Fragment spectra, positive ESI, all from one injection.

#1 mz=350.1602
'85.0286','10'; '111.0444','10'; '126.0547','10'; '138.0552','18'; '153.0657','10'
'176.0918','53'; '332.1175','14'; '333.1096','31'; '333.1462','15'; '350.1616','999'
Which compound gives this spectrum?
Best ion formula, uncertain: C18H24NO6+. This ion alone may not settle the call. Observed at 72 s.
Annotated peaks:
  350.1616 C18H24NO6+ precursor
  176.0918 C7H14NO4+ loss of C11H10O2
  138.0552 C7H8NO2+
  126.0547 C6H8NO2+
  111.0444 C6H7O2+
  85.0286 C4H5O2+

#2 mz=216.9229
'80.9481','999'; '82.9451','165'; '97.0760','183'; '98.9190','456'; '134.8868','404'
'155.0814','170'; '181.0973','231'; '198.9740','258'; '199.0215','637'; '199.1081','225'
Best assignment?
Likely inorganic or metal-containing ion. A better scan would help confirm this. Observed at 38 s.

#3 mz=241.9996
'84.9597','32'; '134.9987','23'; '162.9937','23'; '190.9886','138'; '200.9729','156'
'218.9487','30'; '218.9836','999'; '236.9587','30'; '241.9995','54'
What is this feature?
Likely inorganic or metal-containing ion. Observed at 34 s.

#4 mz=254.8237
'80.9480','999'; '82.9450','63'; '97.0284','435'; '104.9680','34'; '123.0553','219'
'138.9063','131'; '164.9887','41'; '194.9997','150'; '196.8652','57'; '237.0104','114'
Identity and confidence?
Reads as salt cluster ion (Cl4Na5+). Observed at 39 s.

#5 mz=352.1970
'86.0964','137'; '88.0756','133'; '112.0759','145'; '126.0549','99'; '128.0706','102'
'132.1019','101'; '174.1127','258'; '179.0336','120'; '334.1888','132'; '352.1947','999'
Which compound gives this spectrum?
The ion is C15H30NO8+. A better scan would help confirm this. Observed at 55 s.
Annotated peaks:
  352.1947 C15H30NO8+ precursor
  179.0336 C9H7O4+ loss of C6H23NO4
  174.1127 C8H16NO3+ loss of C7H14O5
  132.1019 C6H14NO2+
  128.0706 C6H10NO2+
  126.0549 C6H8NO2+
  112.0759 C6H10NO+
  88.0756 C4H10NO+
  86.0964 C5H12N+

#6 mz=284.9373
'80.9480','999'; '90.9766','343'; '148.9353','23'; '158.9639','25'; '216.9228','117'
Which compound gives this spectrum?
Likely inorganic or metal-containing ion. Observed at 36 s.

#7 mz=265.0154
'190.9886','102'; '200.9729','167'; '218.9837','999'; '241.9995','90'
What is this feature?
Likely metal adduct ion. Observed at 34 s.

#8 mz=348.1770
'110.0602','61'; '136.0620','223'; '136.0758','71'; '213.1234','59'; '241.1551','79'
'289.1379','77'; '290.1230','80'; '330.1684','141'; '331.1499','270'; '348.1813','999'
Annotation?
Losses from the precursor: NH3 to 331.1499. Fragments with one fitting formula: 136.0758 C8H10NO+, 110.0602 C6H8NO+. No formula scored well. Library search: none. Observed at 52 s.

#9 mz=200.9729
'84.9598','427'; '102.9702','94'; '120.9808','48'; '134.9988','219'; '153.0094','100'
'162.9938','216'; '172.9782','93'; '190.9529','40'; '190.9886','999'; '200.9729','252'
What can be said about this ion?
Reads as calcium adduct ion (CaC8H3NO3+). Observed at 34 s.

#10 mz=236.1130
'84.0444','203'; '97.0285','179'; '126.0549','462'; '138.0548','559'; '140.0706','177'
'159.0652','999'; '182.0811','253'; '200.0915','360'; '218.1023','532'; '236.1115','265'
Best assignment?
Ion C9H18NO6+, likely [M+H]+ of C9H17NO6; structure open. Observed at 44 s.
Annotated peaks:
  236.1115 C9H18NO6+ precursor
  218.1023 C9H16NO5+ loss of H2O
  200.0915 C9H14NO4+ loss of 2 H2O
  182.0811 C9H12NO3+ loss of 3 H2O
  159.0652 C7H11O4+ loss of C2H7NO2
  140.0706 C7H10NO2+ loss of C2H8O4
  138.0548 C7H8NO2+ loss of C2H10O4
  126.0549 C6H8NO2+ loss of C3H10O4
  97.0285 C5H5O2+ loss of C4H13NO4
  84.0444 C4H6NO+ loss of C5H12O5

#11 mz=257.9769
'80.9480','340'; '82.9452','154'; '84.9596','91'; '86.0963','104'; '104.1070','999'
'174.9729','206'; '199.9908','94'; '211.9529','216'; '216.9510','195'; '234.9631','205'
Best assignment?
Likely inorganic or metal-containing ion. A better scan would help confirm this. Observed at 36 s.

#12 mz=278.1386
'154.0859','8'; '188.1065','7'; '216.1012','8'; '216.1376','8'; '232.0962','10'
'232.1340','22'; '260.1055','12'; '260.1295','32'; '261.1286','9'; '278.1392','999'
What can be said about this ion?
The ion is C15H20NO4+. Observed at 72 s.
Annotated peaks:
  278.1392 C15H20NO4+ precursor
  260.1055 C15H16O4+•
  232.1340 C14H18NO2+ loss of CH2O2
  232.0962 C13H14NO3+ loss of C2H6O
  216.1376 C14H18NO+ loss of CH2O3
  216.1012 C13H14NO2+ loss of C2H6O2
  188.1065 C12H14NO+ loss of C3H6O3
  154.0859 C8H12NO2+ loss of C7H8O2

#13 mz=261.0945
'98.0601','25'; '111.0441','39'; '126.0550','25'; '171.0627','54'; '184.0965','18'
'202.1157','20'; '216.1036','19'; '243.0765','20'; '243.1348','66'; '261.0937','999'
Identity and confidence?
Best ion formula, uncertain: C9H18NaO7+. A better scan would help confirm this. Observed at 53 s.

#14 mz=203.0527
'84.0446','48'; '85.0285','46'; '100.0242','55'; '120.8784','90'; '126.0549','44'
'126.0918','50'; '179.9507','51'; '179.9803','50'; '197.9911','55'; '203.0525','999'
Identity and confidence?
The ion is C6H12NaO6+. A better scan would help confirm this. Observed at 39 s.

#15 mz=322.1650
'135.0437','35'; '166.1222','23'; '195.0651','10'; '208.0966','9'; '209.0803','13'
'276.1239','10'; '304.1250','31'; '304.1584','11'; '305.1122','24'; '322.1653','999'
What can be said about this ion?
Ion C17H24NO5+, likely [M+H]+ of C17H23NO5; structure open. Observed at 73 s.
Annotated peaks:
  322.1653 C17H24NO5+ precursor
  276.1239 C15H18NO4+ loss of C2H6O
  209.0803 C11H13O4+ loss of C6H11NO
  208.0966 C11H14NO3+ loss of C6H10O2
  195.0651 C10H11O4+ loss of C7H13NO
  166.1222 C10H16NO+ loss of C7H8O4
  135.0437 C8H7O2+ loss of C9H17NO3

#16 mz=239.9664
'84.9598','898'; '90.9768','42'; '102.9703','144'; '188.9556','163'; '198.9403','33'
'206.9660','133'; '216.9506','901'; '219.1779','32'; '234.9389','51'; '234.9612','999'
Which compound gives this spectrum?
Likely inorganic or metal-containing ion. Observed at 36 s.

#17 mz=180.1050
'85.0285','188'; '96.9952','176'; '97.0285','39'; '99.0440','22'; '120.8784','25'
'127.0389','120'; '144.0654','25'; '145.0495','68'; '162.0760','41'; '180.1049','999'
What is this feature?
No formula scored well. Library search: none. Observed at 37 s.

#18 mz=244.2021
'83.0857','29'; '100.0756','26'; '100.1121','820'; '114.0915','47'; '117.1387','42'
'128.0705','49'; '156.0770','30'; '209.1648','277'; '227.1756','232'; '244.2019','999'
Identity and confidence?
Tentatively N'-(6-aminohexyl)hexanediamide, NCCCCCCNC(=O)CCCCC(N)=O (C12H25N3O2, [M+H]+). Observed at 68 s.
Chance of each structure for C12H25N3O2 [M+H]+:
  N'-(6-aminohexyl)hexanediamide, NCCCCCCNC(=O)CCCCC(N)=O, p=52%
  none of these, p=48%
Annotated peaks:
  244.2019 C12H26N3O2+ precursor
  227.1756 C12H23N2O2+ loss of NH3
  209.1648 C12H21N2O+ loss of H2O + NH3
  128.0705 C6H10NO2+ loss of C6H16N2
  117.1387 C6H17N2+ loss of C6H9NO2
  114.0915 C6H12NO+ loss of C6H14N2O
  100.1121 C6H14N+ loss of C6H12N2O2

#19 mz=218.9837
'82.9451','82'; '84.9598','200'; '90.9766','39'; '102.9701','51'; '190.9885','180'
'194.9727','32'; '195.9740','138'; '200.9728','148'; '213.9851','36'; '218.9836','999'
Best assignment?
Likely inorganic or metal-containing ion. Observed at 35 s.

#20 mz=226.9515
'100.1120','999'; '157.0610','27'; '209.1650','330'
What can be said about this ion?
Likely inorganic or metal-containing ion. A better scan would help confirm this. Observed at 37 s.

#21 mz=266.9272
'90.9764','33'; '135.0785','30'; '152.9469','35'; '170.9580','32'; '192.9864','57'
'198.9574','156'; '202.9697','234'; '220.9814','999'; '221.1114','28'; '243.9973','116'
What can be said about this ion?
Likely inorganic or metal-containing ion. Observed at 35 s.

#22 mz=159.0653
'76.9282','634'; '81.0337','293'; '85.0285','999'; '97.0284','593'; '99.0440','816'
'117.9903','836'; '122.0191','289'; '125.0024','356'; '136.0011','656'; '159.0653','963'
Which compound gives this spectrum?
Ion C7H11O4+, likely [M+H]+ of C7H10O4; structure open. Observed at 45 s.

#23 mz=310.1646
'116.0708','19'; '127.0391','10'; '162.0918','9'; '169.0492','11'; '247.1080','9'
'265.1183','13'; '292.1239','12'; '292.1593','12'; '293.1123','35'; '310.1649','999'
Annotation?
Best ion formula, uncertain: C16H24NO5+. This ion alone may not settle the call. Observed at 68 s.
Annotated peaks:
  310.1649 C16H24NO5+ precursor
  169.0492 C8H9O4+ loss of C8H15NO
  162.0918 C10H12NO+ loss of C6H12O4
  127.0391 C6H7O3+ loss of C10H17NO2
  116.0708 C5H10NO2+ loss of C11H14O3

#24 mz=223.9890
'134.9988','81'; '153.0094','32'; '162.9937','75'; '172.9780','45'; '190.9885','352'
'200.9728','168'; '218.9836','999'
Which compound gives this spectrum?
Likely metal adduct ion. Observed at 34 s.

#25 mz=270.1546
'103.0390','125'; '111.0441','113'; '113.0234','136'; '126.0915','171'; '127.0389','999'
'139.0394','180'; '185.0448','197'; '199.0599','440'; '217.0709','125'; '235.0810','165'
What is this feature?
Best ion formula, uncertain: C10H24NO7+. This ion alone may not settle the call. Observed at 45 s.
Annotated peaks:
  139.0394 C7H7O3+ loss of C3H17NO4
  127.0389 C6H7O3+ loss of C4H17NO4
  126.0915 C7H12NO+ loss of C3H12O6
  113.0234 C5H5O3+ loss of C5H19NO4
  111.0441 C6H7O2+ loss of C4H17NO5
  103.0390 C4H7O3+ loss of C6H17NO4

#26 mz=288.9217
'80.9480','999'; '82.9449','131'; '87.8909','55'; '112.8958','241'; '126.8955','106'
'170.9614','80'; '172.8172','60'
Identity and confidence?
Likely inorganic or metal-containing ion. Observed at 37 s.

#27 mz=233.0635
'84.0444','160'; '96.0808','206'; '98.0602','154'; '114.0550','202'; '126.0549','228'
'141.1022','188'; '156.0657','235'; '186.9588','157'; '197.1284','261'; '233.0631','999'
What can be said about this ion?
Best ion formula, uncertain: C7H14NaO7+. A better scan would help confirm this. Much of the strong signal is not assigned to this ion. Observed at 40 s.

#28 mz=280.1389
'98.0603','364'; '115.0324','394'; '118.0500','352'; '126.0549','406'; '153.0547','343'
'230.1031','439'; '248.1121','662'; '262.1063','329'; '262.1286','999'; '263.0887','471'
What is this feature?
Best ion formula, uncertain: C11H22NO7+. Observed at 59 s.
Annotated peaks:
  262.1286 C11H20NO6+ loss of H2O
  248.1121 C10H18NO6+ loss of CH4O
  230.1031 C10H16NO5+ loss of CH6O2
  153.0547 C8H9O3+ loss of C3H13NO4
  126.0549 C6H8NO2+ loss of C5H14O5
  118.0500 C4H8NO3+ loss of C7H14O4
  98.0603 C5H8NO+ loss of C6H14O6

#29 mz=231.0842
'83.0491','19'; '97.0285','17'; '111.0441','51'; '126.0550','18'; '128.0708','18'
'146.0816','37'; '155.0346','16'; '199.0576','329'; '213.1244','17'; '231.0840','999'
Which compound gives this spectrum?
Ion C8H16NaO6+, likely [M+Na]+ of C8H16O6; structure open. Observed at 55 s.
Annotated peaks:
  231.0840 C8H16NaO6+ precursor
  199.0576 C7H12NaO5+ loss of CH4O
  111.0441 C6H7O2+ loss of C2H9NaO4
  97.0285 C5H5O2+ loss of C3H11NaO4
  83.0491 C5H7O+ loss of C3H9NaO5

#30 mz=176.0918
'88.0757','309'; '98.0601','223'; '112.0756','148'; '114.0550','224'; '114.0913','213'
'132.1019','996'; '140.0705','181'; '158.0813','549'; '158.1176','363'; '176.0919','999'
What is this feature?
Ion C7H14NO4+, likely [M+H]+ of C7H13NO4; structure open. Observed at 38 s.
Annotated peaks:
  176.0919 C7H14NO4+ precursor
  158.0813 C7H12NO3+ loss of H2O
  140.0705 C7H10NO2+ loss of 2 H2O
  132.1019 C6H14NO2+ loss of CO2
  114.0913 C6H12NO+ loss of CH2O3
  114.0550 C5H8NO2+ loss of C2H6O2
  112.0756 C6H10NO+ loss of CH2O2 + H2O
  98.0601 C5H8NO+ loss of C2H6O3
  88.0757 C4H10NO+ loss of C3H4O3

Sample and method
Source given for the study: environmental samples
Mass spectrometer: Q Exactive
Run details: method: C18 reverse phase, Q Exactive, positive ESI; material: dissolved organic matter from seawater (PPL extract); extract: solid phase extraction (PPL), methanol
Study: Lab ETNP 2017 and 2018
Tags: DOM, marine metabolomes
MassIVE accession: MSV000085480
